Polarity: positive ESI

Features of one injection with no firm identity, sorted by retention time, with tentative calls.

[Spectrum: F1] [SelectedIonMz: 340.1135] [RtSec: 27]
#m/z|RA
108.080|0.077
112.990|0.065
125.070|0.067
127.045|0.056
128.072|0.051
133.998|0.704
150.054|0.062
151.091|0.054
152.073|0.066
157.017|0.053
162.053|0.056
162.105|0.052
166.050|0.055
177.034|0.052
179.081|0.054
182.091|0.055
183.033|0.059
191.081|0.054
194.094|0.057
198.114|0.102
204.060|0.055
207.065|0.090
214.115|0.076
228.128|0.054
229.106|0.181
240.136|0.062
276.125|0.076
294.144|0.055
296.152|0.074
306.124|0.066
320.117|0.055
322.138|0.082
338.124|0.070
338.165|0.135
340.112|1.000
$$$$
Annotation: Fragments with one fitting formula: 128.072 C6H10NO2+. Tentative formulas, best first: C15H19FN3O3S+, score 0.46.

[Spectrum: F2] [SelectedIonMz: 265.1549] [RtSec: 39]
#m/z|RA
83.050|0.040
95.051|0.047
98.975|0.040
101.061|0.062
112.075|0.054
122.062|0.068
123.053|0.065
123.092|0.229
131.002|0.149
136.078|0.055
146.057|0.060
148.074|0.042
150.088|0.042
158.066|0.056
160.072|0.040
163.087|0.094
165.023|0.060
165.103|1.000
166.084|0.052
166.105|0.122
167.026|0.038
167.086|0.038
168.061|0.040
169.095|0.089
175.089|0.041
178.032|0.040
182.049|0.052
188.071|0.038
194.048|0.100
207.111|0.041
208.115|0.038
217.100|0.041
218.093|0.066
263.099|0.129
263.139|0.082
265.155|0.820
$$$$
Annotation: C14H21N2O3+; most likely C14H20N2O3 as [M+H]+. No structure assigned.
Peak assignments: 112.075 C6H10NO+ (loss of C8H11NO2) | 123.092 C7H11N2+ (loss of C7H10O3) | 163.087 C9H11N2O+ (loss of C5H10O2) | 165.103 C9H13N2O+ (loss of C5H8O2) | 207.111 C11H15N2O2+ (loss of C3H6O) | 265.155 C14H21N2O3+ (precursor)

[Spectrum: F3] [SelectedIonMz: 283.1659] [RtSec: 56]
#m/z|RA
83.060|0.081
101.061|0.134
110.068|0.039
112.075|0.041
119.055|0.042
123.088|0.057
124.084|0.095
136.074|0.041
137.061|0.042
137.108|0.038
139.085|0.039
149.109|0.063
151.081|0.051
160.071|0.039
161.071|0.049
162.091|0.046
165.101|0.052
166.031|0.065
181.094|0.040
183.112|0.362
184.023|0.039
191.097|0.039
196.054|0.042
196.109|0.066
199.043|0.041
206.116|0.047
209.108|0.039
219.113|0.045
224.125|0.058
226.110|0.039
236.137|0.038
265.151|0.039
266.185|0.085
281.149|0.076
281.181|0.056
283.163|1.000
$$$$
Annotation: Losses from the precursor: C6H10O4 to 137.108. Tentative formulas, best first: C14H23N2O4+, score 0.64. Top candidate: [M+H]+ of C14H22N2O4. If C14H23N2O4+: fragments: 219.113 C12H15N2O2+, 183.112 C9H15N2O2+, 165.101 C9H13N2O+, 162.091 C10H12NO+, 137.108 C8H13N2+, 137.061 C8H9O2+, 136.074 C8H10NO+, 112.075 C6H10NO+, 101.061 C5H9O2+, 83.060 C4H7N2+.
